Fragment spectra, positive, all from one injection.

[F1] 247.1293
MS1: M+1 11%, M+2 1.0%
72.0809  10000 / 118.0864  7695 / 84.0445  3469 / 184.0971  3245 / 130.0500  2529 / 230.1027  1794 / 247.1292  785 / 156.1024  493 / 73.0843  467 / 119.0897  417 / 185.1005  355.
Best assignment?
Likely gamma-glutamylvaline, CC(C)C(NC(=O)CCC(N)C(=O)O)C(=O)O (C10H18N2O5, [M+H]+). Class: Carboxylic acids and derivatives. Confidence 0.71. RT 2.7 min. Energy setting: 35.
Structure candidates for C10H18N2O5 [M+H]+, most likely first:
- gamma-glutamylvaline, CC(C)C(NC(=O)CCC(N)C(=O)O)C(=O)O: 71%
- 2-amino-5-[[(1S)-1-carboxybutyl]amino]-5-oxopentanoic acid, CCCC(NC(=O)CCC(N)C(=O)O)C(=O)O: 4%
- not listed: 25%
Peak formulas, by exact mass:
- 247.1292 precursor
- 230.1027 C10H16NO5+ loss of NH3
- 184.0971 C9H14NO3+ loss of CH5NO2
- 156.1024 C8H14NO2+ loss of C2H5NO3
- 130.0500 C5H8NO3+ from *C(=O)CCC(N)C(=O)O
- 118.0864 C5H12NO2+ from *NC(C(=O)O)C(C)C
- 84.0445 C4H6NO+
- 72.0809 C4H10N+ valine immonium

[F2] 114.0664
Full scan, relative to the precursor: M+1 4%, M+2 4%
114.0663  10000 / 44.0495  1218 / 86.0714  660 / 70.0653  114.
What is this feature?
Likely formula C4H7N3O ([M+H]+, ion C4H8N3O+). Confidence 0.81. RT 2.7 min. Energy setting: 35.
Structure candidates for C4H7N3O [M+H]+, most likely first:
- Creatinine, CN1CC(=O)NC1=N: 36%
- not listed: 64%
Peak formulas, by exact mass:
- 114.0663 precursor
- 86.0714 C3H8N3+ loss of CO
- 44.0495 C2H6N+ loss of C2H2N2O

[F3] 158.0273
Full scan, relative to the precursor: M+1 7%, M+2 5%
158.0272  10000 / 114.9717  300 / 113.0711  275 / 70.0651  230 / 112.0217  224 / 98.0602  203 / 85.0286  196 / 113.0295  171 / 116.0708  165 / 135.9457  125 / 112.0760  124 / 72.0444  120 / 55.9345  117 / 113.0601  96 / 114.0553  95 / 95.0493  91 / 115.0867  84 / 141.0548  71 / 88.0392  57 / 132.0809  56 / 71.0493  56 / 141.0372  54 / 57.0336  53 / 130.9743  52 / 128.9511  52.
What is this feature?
Likely formula C6H7NO2S ([M+H]+, ion C6H8NO2S+). Confidence 0.88. RT 2.7 min. Energy setting: 35.
Peak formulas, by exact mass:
- 158.0272 precursor
- 114.9717 C3HNO2S+•
- 114.0553 C5H8NO2+ loss of CS
- 112.0217 C5H6NS+ loss of CH2O2
- 98.0602 C5H8NO+ loss of COS
- 95.0493 C6H7O+ loss of HNOS
- 88.0392 C3H6NO2+ loss of C3H2S
- 85.0286 C4H5O2+ loss of C2H3NS
- 72.0444 C3H6NO+ loss of C3H2OS
- 71.0493 C4H7O+ loss of C2HNOS
- 70.0651 C4H8N+ loss of C2O2S
- 57.0336 C3H5O+

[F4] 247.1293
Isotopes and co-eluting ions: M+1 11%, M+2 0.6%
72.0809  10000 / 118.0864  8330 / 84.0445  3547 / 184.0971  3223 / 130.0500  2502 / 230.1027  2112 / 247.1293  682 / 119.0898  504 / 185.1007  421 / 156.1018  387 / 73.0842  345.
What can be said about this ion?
Likely gamma-glutamylvaline, CC(C)C(NC(=O)CCC(N)C(=O)O)C(=O)O (C10H18N2O5, [M+H]+). Class: Carboxylic acids and derivatives. Confidence 0.71. RT 2.7 min. Energy setting: 35.
Structure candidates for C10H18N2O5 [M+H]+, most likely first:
- gamma-glutamylvaline, CC(C)C(NC(=O)CCC(N)C(=O)O)C(=O)O: 71%
- 2-amino-5-[[(1S)-1-carboxybutyl]amino]-5-oxopentanoic acid, CCCC(NC(=O)CCC(N)C(=O)O)C(=O)O: 4%
- not listed: 25%
Peak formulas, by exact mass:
- 247.1293 precursor
- 230.1027 C10H16NO5+ loss of NH3
- 184.0971 C9H14NO3+ loss of CH5NO2
- 130.0500 C5H8NO3+ from *C(=O)CCC(N)C(=O)O
- 118.0864 C5H12NO2+ from *NC(C(=O)O)C(C)C
- 84.0445 C4H6NO+
- 72.0809 C4H10N+ valine immonium

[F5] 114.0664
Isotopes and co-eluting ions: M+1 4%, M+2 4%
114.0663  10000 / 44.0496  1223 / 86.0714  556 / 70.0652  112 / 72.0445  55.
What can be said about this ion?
Likely formula C4H7N3O ([M+H]+, ion C4H8N3O+). Confidence 0.88. RT 2.7 min. Energy setting: 35.
Structure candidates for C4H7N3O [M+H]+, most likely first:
- Creatinine, Cn1cc(O)nc1N: 33%
- not listed: 67%
Peak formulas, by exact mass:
- 114.0663 precursor
- 86.0714 C3H8N3+ loss of CO
- 72.0445 C3H6NO+ loss of CH2N2
- 44.0496 C2H6N+ loss of C2H2N2O

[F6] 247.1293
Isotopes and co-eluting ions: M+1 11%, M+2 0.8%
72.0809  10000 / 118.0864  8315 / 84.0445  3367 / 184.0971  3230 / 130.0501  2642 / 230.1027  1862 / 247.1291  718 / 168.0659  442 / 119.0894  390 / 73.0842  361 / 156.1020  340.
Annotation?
Likely gamma-glutamylvaline, CC(C)C(NC(=O)CCC(N)C(=O)O)C(=O)O (C10H18N2O5, [M+H]+). Class: Carboxylic acids and derivatives. Confidence 0.71. RT 2.7 min. Energy setting: 35.
Structure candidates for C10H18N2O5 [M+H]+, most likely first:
- gamma-glutamylvaline, CC(C)C(NC(=O)CCC(N)C(=O)O)C(=O)O: 71%
- 2-amino-5-[[(1S)-1-carboxybutyl]amino]-5-oxopentanoic acid, CCCC(NC(=O)CCC(N)C(=O)O)C(=O)O: 4%
- not listed: 25%
Peak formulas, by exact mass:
- 247.1291 precursor
- 230.1027 C10H16NO5+ loss of NH3
- 184.0971 C9H14NO3+ loss of CH5NO2
- 168.0659 C8H10NO3+ loss of C2H9NO2
- 130.0501 C5H8NO3+ from *C(=O)CCC(N)C(=O)O
- 118.0864 C5H12NO2+ from *NC(C(=O)O)C(C)C
- 84.0445 C4H6NO+
- 72.0809 C4H10N+ valine immonium

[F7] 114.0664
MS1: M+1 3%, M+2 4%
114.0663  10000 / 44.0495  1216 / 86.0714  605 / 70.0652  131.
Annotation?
Likely formula C4H7N3O ([M+H]+, ion C4H8N3O+). Confidence 0.78. RT 2.7 min. Energy setting: 35.
Structure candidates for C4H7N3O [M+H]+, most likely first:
- Creatinine, CN1CC(=O)NC1=N: 33%
- not listed: 67%
Peak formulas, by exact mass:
- 114.0663 precursor
- 86.0714 C3H8N3+ loss of CO
- 44.0495 C2H6N+ loss of C2H2N2O

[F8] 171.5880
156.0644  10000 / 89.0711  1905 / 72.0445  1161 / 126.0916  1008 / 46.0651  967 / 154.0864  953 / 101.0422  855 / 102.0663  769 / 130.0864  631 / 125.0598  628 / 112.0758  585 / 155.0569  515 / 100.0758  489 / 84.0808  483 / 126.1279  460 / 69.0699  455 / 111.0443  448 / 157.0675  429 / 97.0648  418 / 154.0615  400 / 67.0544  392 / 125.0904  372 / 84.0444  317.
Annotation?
Unknown. RT 2.7 min. Energy setting: 35.

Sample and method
Instrument: Thermo Orbitrap Exploris 480
Preparation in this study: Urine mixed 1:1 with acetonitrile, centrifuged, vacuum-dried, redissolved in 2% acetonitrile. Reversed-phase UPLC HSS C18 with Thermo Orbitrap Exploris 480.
Run type: pooled QC
Sample: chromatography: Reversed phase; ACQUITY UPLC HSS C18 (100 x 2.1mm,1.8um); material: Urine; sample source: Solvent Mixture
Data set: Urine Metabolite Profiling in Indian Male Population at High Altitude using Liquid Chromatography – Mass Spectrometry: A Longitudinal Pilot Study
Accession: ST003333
